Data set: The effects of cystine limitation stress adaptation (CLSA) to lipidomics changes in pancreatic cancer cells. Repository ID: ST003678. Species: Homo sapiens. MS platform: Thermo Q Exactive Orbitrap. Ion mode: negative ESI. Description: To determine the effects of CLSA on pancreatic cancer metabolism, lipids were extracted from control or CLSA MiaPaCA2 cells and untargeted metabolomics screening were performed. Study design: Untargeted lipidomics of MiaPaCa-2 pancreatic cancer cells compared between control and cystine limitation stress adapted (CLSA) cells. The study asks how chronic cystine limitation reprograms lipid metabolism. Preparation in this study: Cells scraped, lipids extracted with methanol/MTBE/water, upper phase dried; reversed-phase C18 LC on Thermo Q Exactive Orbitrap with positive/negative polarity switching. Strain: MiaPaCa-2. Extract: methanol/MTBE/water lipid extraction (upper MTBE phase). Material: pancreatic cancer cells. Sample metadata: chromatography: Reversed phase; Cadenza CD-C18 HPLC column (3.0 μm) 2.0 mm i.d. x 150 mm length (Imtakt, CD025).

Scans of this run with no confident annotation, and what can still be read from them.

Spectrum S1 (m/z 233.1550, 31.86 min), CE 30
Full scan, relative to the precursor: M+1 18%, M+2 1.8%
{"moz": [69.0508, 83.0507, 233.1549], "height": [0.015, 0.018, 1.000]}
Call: Tentative composition C15H21O2-. This scan alone may not settle the call.

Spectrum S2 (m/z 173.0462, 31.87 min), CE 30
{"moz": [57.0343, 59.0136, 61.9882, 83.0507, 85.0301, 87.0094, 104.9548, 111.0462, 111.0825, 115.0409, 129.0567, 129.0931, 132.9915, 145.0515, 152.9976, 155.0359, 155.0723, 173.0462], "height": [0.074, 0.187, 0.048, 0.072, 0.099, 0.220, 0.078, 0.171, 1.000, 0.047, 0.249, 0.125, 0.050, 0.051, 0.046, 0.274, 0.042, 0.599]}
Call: Peaks explained: 155.0359 C7H7O4-, 129.0567 C6H9O3-. The ion is C7H9O5-. The spectrum may be mixed.

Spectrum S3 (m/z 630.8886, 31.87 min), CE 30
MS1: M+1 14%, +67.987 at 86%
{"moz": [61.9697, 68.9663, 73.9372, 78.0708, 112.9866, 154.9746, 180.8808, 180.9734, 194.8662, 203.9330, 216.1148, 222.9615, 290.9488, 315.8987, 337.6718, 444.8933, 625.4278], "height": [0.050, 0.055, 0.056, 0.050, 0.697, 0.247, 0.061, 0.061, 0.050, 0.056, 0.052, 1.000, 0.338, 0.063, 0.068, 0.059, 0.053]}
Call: Reads as inorganic or metal-containing ion.

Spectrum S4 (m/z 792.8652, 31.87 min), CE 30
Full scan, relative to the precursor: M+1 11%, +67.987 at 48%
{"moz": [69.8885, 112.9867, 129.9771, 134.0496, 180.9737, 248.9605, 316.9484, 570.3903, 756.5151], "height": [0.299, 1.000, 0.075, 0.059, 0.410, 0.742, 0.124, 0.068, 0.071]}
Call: Likely salt cluster ion: C12H8O20F6Na9-.

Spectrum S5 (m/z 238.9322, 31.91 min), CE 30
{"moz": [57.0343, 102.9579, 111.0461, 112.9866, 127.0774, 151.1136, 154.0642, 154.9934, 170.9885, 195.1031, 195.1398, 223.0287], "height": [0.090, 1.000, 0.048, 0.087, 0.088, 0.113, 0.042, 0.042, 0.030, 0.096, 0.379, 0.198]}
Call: No formula scored well. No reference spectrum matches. The spectrum may be mixed.

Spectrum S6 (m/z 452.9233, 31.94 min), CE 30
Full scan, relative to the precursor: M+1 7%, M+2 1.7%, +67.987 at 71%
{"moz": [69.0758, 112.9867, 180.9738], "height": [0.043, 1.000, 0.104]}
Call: Likely salt cluster ion: C7H7O14Na6-. This scan alone may not settle the call.

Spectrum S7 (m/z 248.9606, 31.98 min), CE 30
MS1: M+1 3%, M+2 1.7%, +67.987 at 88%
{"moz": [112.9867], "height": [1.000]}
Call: Likely salt cluster ion: C4O4F6Na-. This scan alone may not settle the call.

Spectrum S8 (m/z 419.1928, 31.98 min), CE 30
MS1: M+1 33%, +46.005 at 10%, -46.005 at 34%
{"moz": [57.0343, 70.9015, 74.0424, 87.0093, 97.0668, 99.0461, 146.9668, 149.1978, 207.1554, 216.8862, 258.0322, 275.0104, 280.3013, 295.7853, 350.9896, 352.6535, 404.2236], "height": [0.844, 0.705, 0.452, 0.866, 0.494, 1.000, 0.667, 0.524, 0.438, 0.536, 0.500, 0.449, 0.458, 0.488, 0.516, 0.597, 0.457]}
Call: Tentative composition C19H31O10-. This scan alone may not settle the call. Some main peaks are unassigned, so the spectrum may be mixed.

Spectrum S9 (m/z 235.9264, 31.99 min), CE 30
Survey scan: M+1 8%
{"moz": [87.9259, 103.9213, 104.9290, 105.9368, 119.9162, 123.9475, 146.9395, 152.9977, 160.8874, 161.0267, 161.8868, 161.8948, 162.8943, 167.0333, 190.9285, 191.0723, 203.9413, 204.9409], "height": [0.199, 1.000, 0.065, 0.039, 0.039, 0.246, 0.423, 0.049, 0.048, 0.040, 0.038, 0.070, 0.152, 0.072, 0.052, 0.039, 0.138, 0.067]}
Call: Reads as inorganic or metal-containing ion.

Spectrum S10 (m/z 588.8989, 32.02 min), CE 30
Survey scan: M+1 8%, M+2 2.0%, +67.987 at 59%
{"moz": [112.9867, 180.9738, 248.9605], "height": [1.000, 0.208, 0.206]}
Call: Reads as inorganic or metal-containing ion.

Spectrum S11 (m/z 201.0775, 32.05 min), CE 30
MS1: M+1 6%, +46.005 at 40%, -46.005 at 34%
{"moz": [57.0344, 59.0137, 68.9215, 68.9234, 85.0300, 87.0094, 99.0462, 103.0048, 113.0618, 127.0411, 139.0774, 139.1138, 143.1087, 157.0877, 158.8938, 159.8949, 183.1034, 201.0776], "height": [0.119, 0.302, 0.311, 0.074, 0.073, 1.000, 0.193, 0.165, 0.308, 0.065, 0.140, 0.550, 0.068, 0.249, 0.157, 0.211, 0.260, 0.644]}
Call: Losses from the precursor: CO2 to 157.0877. Fragment formulas: 157.0877 C8H13O3-, 113.0618 C6H9O2-, 87.0094 C3H3O3-, 59.0137 C2H3O2-. Tentative composition C9H13O5-.

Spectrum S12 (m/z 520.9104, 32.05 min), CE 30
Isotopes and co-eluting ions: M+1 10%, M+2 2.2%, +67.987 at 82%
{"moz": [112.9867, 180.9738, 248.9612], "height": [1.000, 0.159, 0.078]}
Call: Reads as inorganic or metal-containing ion.

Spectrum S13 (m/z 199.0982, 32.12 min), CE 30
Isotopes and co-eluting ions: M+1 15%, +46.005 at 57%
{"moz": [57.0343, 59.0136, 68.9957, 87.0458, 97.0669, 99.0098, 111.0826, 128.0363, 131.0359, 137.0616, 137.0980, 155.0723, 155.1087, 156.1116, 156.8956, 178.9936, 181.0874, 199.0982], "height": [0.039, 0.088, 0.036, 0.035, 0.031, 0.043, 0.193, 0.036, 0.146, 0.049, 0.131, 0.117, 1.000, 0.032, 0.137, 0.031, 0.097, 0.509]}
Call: Losses from the precursor: CO2 to 155.1087, C5H8 to 131.0359. Tentative composition C10H15O4-. This spectrum alone may not be enough to confirm it.
Candidates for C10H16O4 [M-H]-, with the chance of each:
2-hydroxy-6-oxo-3-prop-1-en-2-ylheptanoic acid, C=C(C)C(CCC(C)=O)C(O)C(=O)O: 0.10
something else: 0.90

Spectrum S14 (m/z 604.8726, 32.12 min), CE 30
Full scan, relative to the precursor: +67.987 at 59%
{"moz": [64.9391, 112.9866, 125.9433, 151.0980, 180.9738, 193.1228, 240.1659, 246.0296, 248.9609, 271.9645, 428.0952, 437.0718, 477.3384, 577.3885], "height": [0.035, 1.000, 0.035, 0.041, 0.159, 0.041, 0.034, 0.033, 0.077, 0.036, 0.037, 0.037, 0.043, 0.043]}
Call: Reads as inorganic or metal-containing ion.

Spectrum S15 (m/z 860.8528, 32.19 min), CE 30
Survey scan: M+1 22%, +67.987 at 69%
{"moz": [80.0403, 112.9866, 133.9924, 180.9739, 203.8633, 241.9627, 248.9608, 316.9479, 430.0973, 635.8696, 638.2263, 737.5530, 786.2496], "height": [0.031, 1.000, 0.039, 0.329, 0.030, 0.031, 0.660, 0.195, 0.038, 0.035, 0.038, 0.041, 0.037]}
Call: Likely salt cluster ion: C13H9O22F6Na10-.
